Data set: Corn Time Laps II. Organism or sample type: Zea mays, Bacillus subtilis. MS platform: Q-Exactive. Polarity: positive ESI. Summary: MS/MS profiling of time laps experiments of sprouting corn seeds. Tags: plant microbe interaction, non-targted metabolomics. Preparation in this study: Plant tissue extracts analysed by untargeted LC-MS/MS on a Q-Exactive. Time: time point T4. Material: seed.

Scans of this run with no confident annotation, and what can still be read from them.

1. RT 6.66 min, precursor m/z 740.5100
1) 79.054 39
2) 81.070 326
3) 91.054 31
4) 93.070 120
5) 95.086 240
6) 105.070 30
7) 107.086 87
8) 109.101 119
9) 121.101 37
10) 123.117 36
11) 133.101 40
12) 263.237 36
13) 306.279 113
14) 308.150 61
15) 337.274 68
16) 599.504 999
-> Formula candidates: C44H70NO8+, score 0.34. Small ions: 109.101 C8H13+, 107.086 C8H11+, 95.086 C7H11+, 93.070 C7H9+, 81.070 C6H9+.

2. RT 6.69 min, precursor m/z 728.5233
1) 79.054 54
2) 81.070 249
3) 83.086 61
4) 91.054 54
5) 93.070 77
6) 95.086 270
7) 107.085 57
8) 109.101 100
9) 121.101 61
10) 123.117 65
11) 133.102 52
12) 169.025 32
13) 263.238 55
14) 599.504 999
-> [M+NH4]+ of C40H71O8P; probably CCCCCC=CCC=CCCCCCCCC(=O)OCC(COP(=O)(O)OC)OC(=O)CCCCCCCC=CCC=CCCCCC or a near isomer.
Fragment ions: 79.054: C6H7+; 81.070: C6H9+; 83.086: C6H11+; 91.054: C7H7+; 93.070: C7H9+; 95.086: C7H11+; 107.085: C8H11+; 109.101: C8H13+; 121.101: C9H13+; 123.117: C9H15+; 133.102: C10H13+; 263.238: C18H31O+; 599.504: C39H67O4+
Candidates for C40H71O8P [M+NH4]+, with the chance of each: CCCCCC=CCC=CCCCCCCCC(=O)OCC(COP(=O)(O)OC)OC(=O)CCCCCCCC=CCC=CCCCCC 0.74; CCC=CCC=CCC=CCCCCCCCCCC(=O)OC(COC(=O)CCCCCCCC=CCCCCCC)COP(=O)(O)OC 0.03; other 0.23

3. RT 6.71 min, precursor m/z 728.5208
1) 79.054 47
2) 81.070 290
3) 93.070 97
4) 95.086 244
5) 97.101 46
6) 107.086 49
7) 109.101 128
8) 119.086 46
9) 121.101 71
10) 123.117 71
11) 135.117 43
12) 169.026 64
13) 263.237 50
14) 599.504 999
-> [M+NH4]+ of C40H71O8P; probably CCCCCC=CCC=CCCCCCCCC(=O)OCC(COP(=O)(O)OC)OC(=O)CCCCCCCC=CCC=CCCCCC or a near isomer.
Fragment ions: 79.054: C6H7+; 81.070: C6H9+; 93.070: C7H9+; 95.086: C7H11+; 97.101: C7H13+; 107.086: C8H11+; 109.101: C8H13+; 119.086: C9H11+; 121.101: C9H13+; 123.117: C9H15+; 135.117: C10H15+; 169.026: C4H10O5P+; 263.237: C18H31O+; 599.504: C39H67O4+
Candidates for C40H71O8P [M+NH4]+, with the chance of each: CCCCCC=CCC=CCCCCCCCC(=O)OCC(COP(=O)(O)OC)OC(=O)CCCCCCCC=CCC=CCCCCC 0.74; CCC=CCC=CCC=CCCCCCCCCCC(=O)OC(COC(=O)CCCCCCCC=CCCCCCC)COP(=O)(O)OC 0.03; other 0.23

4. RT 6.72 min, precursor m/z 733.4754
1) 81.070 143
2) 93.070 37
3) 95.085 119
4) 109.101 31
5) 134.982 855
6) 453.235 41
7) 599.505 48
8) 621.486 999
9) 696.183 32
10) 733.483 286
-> Tentative composition C40H71NaO8P+.
Fragment ions: 81.070: C6H9+; 95.085: C7H11+; 134.982: CH5NaO4P+; 453.235: C22H39NaO6P+; 599.505: C39H67O4+; 733.483: C40H71NaO8P+ (precursor)

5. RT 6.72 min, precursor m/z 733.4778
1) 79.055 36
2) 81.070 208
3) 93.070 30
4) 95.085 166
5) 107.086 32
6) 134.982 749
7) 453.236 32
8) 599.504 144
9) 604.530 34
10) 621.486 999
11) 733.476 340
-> Tentative composition C40H71NaO8P+.
Fragment ions: 81.070: C6H9+; 95.085: C7H11+; 134.982: CH5NaO4P+; 733.476: C40H71NaO8P+ (precursor)

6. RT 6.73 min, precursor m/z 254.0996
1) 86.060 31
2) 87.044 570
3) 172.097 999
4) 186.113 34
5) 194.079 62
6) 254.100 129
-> Tentatively 2-[acetyl(2-acetyloxyethyl)amino]ethyl acetate, CC(=O)OCCN(CCOC(C)=O)C(C)=O (C10H17NO5, [M+Na]+). Likely class: Carboxylic acids and derivatives.
Fragment ions: 87.044: C4H7O2+; 172.097: C8H14NO3+ (C2H3NaO2 lost); 194.079: C8H13NNaO3+ (C2H4O2 lost); 254.100: C10H17NNaO5+ (precursor)
Candidates for C10H17NO5 [M+Na]+, with the chance of each: 2-[acetyl(2-acetyloxyethyl)amino]ethyl acetate, CC(=O)OCCN(CCOC(C)=O)C(C)=O 0.65; other 0.35

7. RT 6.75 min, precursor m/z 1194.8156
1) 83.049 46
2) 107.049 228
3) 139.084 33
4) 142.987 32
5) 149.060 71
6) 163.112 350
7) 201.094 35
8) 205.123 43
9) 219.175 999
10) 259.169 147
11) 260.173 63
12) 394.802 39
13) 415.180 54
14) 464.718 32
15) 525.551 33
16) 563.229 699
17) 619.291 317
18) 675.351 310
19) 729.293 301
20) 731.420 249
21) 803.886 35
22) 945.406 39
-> Tentative composition C73H112NO12+.
Fragment ions: 83.049: C5H7O+; 107.049: C7H7O+; 149.060: C9H9O2+; 163.112: C11H15O+; 205.123: C13H17O2+; 219.175: C15H23O+; 259.169: C17H23O2+; 415.180: C16H31O12+; 675.351: C40H51O9+; 729.293: C41H45O12+

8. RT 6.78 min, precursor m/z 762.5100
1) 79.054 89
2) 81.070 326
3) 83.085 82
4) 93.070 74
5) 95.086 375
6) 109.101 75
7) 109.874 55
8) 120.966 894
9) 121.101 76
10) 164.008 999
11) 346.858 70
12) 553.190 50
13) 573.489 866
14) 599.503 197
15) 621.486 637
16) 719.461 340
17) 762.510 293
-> C41H74NNaO8P+; most likely C41H74NO8P as [M+Na]+. No structure assigned. Likely class: Glycerophospholipids.
Fragment ions: 79.054: C6H7+; 81.070: C6H9+; 83.085: C6H11+; 93.070: C7H9+; 95.086: C7H11+; 109.101: C8H13+; 121.101: C9H13+; 164.008: C2H8NNaO4P+; 719.461: C39H69NaO8P+ (C2H5N lost); 762.510: C41H74NNaO8P+ (precursor)

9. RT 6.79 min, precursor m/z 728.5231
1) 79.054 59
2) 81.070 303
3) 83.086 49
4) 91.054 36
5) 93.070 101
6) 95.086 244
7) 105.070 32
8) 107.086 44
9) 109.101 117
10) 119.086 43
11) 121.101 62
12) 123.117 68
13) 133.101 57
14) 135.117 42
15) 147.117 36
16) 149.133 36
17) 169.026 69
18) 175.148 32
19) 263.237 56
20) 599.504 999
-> [M+NH4]+ of C40H71O8P; probably CCCCCC=CCC=CCCCCCCCC(=O)OCC(COP(=O)(O)OC)OC(=O)CCCCCCCC=CCC=CCCCCC or a near isomer.
Fragment ions: 79.054: C6H7+; 81.070: C6H9+; 83.086: C6H11+; 93.070: C7H9+; 95.086: C7H11+; 107.086: C8H11+; 109.101: C8H13+; 119.086: C9H11+; 121.101: C9H13+; 123.117: C9H15+; 133.101: C10H13+; 135.117: C10H15+; 169.026: C4H10O5P+; 263.237: C18H31O+; 599.504: C39H67O4+
Candidates for C40H71O8P [M+NH4]+, with the chance of each: CCCCCC=CCC=CCCCCCCCC(=O)OCC(COP(=O)(O)OC)OC(=O)CCCCCCCC=CCC=CCCCCC 0.74; CCC=CCC=CCC=CCCCCCCCCCC(=O)OC(COC(=O)CCCCCCCC=CCCCCCC)COP(=O)(O)OC 0.03; other 0.23

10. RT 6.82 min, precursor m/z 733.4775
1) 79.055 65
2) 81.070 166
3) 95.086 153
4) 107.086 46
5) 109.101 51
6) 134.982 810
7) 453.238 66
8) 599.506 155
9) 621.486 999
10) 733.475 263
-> Tentative composition C40H71NaO8P+.
Fragment ions: 79.055: C6H7+; 81.070: C6H9+; 95.086: C7H11+; 107.086: C8H11+; 109.101: C8H13+; 134.982: CH5NaO4P+; 599.506: C39H67O4+; 733.475: C40H71NaO8P+ (precursor)

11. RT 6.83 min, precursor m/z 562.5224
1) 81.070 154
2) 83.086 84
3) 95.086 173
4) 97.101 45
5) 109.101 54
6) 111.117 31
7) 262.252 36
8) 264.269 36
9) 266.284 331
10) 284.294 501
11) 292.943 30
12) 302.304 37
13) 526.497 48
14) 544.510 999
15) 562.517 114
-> Tentative composition C36H68NO3+.
Fragment ions: 81.070: C6H9+; 83.086: C6H11+; 95.086: C7H11+; 97.101: C7H13+; 109.101: C8H13+; 266.284: C18H36N+; 284.294: C18H38NO+; 526.497: C36H64NO+ (2 H2O lost); 544.510: C36H66NO2+ (H2O lost); 562.517: C36H68NO3+ (precursor)

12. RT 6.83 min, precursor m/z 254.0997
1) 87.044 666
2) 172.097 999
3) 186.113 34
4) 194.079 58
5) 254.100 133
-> Tentatively 2-[acetyl(2-acetyloxyethyl)amino]ethyl acetate, CC(=O)OCCN(CCOC(C)=O)C(C)=O (C10H17NO5, [M+Na]+).
Fragment ions: 87.044: C4H7O2+; 172.097: C8H14NO3+ (C2H3NaO2 lost); 194.079: C8H13NNaO3+ (C2H4O2 lost); 254.100: C10H17NNaO5+ (precursor)
Candidates for C10H17NO5 [M+Na]+, with the chance of each: 2-[acetyl(2-acetyloxyethyl)amino]ethyl acetate, CC(=O)OCCN(CCOC(C)=O)C(C)=O 0.65; other 0.35

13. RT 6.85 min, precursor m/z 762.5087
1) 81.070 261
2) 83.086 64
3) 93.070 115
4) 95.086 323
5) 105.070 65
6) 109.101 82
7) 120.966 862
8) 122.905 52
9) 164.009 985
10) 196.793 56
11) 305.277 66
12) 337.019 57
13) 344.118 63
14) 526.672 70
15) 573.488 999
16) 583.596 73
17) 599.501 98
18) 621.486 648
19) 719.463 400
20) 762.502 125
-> C41H74NNaO8P+; most likely C41H74NO8P as [M+Na]+. No structure assigned.
Fragment ions: 81.070: C6H9+; 83.086: C6H11+; 93.070: C7H9+; 95.086: C7H11+; 105.070: C8H9+; 109.101: C8H13+; 164.009: C2H8NNaO4P+; 719.463: C39H69NaO8P+ (C2H5N lost); 762.502: C41H74NNaO8P+ (precursor)

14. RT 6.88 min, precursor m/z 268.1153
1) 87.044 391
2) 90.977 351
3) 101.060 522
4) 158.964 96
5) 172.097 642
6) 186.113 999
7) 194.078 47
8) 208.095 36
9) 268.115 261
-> C11H19NNaO5+; most likely C11H19NO5 as [M+Na]+. No structure assigned. Likely class: Carboxylic acids and derivatives. Another ion of the same compound would help confirm this.
Fragment ions: 87.044: C4H7O2+; 101.060: C5H9O2+; 172.097: C8H14NO3+ (C3H5NaO2 lost); 186.113: C9H16NO3+ (C2H3NaO2 lost); 194.078: C8H13NNaO3+ (C3H6O2 lost); 268.115: C11H19NNaO5+ (precursor)

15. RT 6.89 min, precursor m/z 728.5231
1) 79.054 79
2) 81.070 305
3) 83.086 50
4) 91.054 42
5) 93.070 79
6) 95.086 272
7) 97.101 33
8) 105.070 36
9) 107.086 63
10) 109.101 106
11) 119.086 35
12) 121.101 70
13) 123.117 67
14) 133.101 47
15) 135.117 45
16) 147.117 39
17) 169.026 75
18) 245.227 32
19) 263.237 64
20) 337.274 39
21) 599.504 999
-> [M+NH4]+ of C40H71O8P; probably CCCCCC=CCC=CCCCCCCCC(=O)OCC(COP(=O)(O)OC)OC(=O)CCCCCCCC=CCC=CCCCCC or a near isomer.
Fragment ions: 79.054: C6H7+; 81.070: C6H9+; 83.086: C6H11+; 91.054: C7H7+; 93.070: C7H9+; 95.086: C7H11+; 107.086: C8H11+; 109.101: C8H13+; 121.101: C9H13+; 123.117: C9H15+; 133.101: C10H13+; 135.117: C10H15+; 169.026: C4H10O5P+; 263.237: C18H31O+; 599.504: C39H67O4+
Candidates for C40H71O8P [M+NH4]+, with the chance of each: CCCCCC=CCC=CCCCCCCCC(=O)OCC(COP(=O)(O)OC)OC(=O)CCCCCCCC=CCC=CCCCCC 0.74; CCC=CCC=CCC=CCCCCCCCCCC(=O)OC(COC(=O)CCCCCCCC=CCCCCCC)COP(=O)(O)OC 0.03; other 0.23
